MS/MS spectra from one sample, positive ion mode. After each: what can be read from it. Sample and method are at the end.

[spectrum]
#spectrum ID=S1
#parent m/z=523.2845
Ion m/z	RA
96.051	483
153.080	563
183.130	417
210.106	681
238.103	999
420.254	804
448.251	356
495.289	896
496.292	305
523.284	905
Losses from the precursor: CO to 495.289, C2H5NO2 to 448.251. RT = 140 s

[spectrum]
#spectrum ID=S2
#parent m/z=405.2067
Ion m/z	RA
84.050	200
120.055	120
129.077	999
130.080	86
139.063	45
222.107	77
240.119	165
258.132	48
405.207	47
Reads as magnesium adduct ion (MgC14H34N2O8Na+). RT = 145 s

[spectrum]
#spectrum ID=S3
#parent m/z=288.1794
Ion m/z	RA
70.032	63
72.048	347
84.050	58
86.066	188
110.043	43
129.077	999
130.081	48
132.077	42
Reads as magnesium adduct ion (MgC13H28O5+). RT = 147 s

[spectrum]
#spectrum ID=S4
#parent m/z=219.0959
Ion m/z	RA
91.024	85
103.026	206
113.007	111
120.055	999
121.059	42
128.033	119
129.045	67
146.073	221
Losses from the precursor: C3H9NO2 to 128.033. Small ions: 129.045 C8H5N2+. RT = 152 s

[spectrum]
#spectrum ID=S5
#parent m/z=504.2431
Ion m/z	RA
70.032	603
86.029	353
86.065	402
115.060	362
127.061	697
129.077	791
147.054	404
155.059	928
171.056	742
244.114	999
No annotation. RT = 155 s

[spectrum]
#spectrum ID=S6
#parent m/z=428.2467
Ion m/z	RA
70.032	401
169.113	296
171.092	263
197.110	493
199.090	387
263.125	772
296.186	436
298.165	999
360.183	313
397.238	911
Losses from the precursor: C5H8 to 360.183. Small ions: 171.092 C11H11N2+. RT = 201 s

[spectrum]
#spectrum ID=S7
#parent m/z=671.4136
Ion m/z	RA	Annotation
199.090	91
217.118	100	C9H17N2O4+
245.106	138
263.126	86
298.165	136	C15H24NO5+
360.184	174	C23H24N2O2+•
376.215	205	C24H28N2O2+•
397.238	95	C25H33O4+
473.272	999	C20H37N6O7+
474.276	306
Ion formula probably C35H55N6O7+. This spectrum alone may not be enough to confirm it. RT = 208 s

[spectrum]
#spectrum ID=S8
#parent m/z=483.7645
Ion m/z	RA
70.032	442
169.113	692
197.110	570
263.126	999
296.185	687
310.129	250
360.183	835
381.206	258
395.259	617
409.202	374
Unknown. RT = 213 s

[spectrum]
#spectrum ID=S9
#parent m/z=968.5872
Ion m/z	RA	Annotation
197.111	97
263.126	113	C11H15N6O2+
298.166	113
360.184	446	C9H26N7O8+
361.185	97
397.238	247
473.273	999
474.274	283
496.311	248	C23H46NO10+
968.584	191	precursor
Ion formula probably C49H78N9O11+. This scan alone may not settle the call. RT = 219 s.
Chance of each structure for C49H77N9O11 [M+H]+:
  CC(C)CC(NC(=O)C(Cc1ccccc1)NC(=O)C1CCCN1C(=O)C1CCCN1C(=O)C(NC(=O)C(NC(=O)C(NC(=O)C1CCCN1C(=O)C(N)C(C)O)C(C)C)C(C)C)C(C)C)C(=O)O, p=24%
  not listed, p=76%

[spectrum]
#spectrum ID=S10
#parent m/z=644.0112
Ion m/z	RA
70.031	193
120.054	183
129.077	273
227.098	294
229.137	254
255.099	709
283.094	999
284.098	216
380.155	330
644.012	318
No annotation. RT = 236 s

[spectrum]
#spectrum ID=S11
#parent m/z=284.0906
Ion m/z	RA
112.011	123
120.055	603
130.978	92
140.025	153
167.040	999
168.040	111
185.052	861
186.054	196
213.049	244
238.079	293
Small ions: 120.055 C6H6N3+. RT = 238 s

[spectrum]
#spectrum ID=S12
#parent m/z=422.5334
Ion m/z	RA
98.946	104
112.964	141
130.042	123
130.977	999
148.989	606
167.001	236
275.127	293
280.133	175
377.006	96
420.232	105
Reads as inorganic or metal-containing ion. This scan alone may not settle the call. RT = 242 s

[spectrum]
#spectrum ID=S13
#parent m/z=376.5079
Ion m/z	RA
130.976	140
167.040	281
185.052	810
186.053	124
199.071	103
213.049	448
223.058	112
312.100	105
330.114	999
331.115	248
Reads as inorganic or metal-containing ion. This scan alone may not settle the call. RT = 246 s

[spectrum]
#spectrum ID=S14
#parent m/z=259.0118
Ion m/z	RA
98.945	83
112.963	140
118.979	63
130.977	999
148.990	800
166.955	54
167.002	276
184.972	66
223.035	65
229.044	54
Reads as inorganic or metal-containing ion. This scan alone may not settle the call. RT = 264 s

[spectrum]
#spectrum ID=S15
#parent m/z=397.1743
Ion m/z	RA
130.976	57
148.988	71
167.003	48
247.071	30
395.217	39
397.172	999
Ion formula probably C20H26N2NaO5+. This scan alone may not settle the call. RT = 277 s

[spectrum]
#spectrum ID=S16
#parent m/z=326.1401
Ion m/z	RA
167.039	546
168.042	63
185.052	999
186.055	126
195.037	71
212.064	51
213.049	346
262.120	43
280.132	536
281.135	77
Ion formula probably C19H20NO4+. Much of the strong signal is not assigned to this ion. RT = 279 s

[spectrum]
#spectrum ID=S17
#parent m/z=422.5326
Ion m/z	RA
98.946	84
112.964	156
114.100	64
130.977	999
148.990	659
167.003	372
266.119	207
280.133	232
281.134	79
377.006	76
Reads as inorganic or metal-containing ion. This scan alone may not settle the call. RT = 282 s

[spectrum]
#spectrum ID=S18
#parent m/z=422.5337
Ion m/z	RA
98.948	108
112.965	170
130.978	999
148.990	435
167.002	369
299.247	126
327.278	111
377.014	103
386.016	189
Reads as inorganic or metal-containing ion. RT = 323 s

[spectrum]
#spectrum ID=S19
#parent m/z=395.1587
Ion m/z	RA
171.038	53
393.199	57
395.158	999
Ion formula probably C20H24N2NaO5+. This scan alone may not settle the call. RT = 337 s

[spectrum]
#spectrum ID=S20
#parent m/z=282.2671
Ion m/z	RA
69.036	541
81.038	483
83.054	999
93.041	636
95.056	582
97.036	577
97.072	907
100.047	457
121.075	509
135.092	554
No annotation. RT = 358 s

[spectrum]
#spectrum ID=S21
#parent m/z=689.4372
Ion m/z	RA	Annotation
194.984	999
495.438	221	C29H60NaO4+
496.442	96
517.419	52
689.439	148	precursor
Ion formula probably C34H67NaO10P+. RT = 363 s

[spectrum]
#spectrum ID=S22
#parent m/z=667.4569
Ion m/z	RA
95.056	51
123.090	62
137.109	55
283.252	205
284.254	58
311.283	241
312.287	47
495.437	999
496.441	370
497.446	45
Ion formula probably C34H68O10P+. This scan alone may not settle the call. RT = 367 s

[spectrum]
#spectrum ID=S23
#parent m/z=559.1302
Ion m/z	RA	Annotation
171.043	108
250.166	26	C12H20N5O+
283.258	30
286.999	26
301.052	33
311.282	46
355.058	27
357.059	46	C22H13O3S+
360.184	27	C23H24N2O2+•
559.130	999	precursor
Ion formula probably C26H25ClN6NaO3S+. This scan alone may not settle the call. RT = 375 s.
Chance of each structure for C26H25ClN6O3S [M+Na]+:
  N#CCCN(C1CCCC1)S(=O)(=O)c1ccc(Nc2ncc3c(n2)-c2ccc(Cl)cc2NC(=O)C3)cc1, p=8%
  [C-]#[N+]CCN(C1CCCC1)S(=O)(=O)c1ccc(Nc2ncc3c(n2)-c2ccc(Cl)cc2NC(=O)C3)cc1, p=3%
  not listed, p=89%

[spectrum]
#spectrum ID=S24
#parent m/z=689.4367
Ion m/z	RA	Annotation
194.984	999
495.438	147	C29H60NaO4+
496.441	82
686.437	63
689.438	123	precursor
Ion formula probably C34H67NaO10P+. RT = 402 s

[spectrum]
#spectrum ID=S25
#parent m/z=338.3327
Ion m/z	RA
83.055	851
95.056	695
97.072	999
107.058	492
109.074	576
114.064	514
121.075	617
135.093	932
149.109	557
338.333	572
Not annotated. RT = 407 s

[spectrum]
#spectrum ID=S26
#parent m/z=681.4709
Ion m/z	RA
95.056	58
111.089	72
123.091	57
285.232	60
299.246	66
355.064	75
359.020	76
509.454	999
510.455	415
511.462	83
Ion formula C35H70O10P+; adduct and structure open. RT = 416 s

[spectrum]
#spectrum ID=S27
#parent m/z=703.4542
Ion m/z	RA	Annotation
194.984	999
195.987	40
509.454	176	C30H62NaO4+
510.454	65
703.455	111	precursor
Ion formula probably C35H69NaO10P+. RT = 420 s

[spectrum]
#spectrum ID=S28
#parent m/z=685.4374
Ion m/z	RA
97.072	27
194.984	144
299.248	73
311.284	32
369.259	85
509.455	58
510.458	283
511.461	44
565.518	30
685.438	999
Ion formula probably C37H67O7P2+. This scan alone may not settle the call. RT = 427 s

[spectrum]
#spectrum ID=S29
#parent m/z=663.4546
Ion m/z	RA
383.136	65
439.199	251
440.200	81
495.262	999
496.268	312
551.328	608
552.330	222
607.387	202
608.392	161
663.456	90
Ion formula C42H64O4P+; adduct and structure open. This scan alone may not settle the call. RT = 438 s

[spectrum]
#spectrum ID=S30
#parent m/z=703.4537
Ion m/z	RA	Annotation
194.984	999
195.989	57
509.454	162	C30H62NaO4+
510.456	85
703.455	239	precursor
Ion formula probably C35H69NaO10P+. RT = 456 s

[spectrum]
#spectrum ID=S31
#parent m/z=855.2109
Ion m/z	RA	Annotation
223.047	116
299.050	149
355.061	364
356.060	262
357.060	268	C18H13O8+
359.021	108	C11H12NaO12+
360.021	121
371.090	117	C21H16NaO5+
373.088	102	C17H18NaO8+
855.211	999	precursor
Ion formula probably C42H40NaO18+. This scan alone may not settle the call. RT = 458 s

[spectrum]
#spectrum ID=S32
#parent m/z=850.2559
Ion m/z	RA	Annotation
223.046	237
284.999	161
299.050	363
355.062	999
356.062	340	C14H14NO10+
357.059	179
359.019	421
360.023	147
371.094	380
429.083	203	C21H17O10+
Ion formula probably C42H44NO18+. This ion alone may not settle the call. RT = 458 s

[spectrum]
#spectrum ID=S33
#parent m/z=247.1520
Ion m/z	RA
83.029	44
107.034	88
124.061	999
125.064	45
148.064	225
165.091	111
Small ions: 107.034 C3H7O4+. RT = 476 s

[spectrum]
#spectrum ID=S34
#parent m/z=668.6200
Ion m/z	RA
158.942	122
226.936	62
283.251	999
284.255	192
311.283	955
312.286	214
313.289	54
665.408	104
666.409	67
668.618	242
Ion formula probably C41H82NO5+. This spectrum alone may not be enough to confirm it. RT = 491 s

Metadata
Study organism: Skin microbe isolates
Acquired on: impact HD
Setting: human skin isolate
Extract: SPE HLB, 100% MeOH elution
Medium: TSB
Material: culture extract of skin isolate
Title: Human Skin Microbiome Isolates
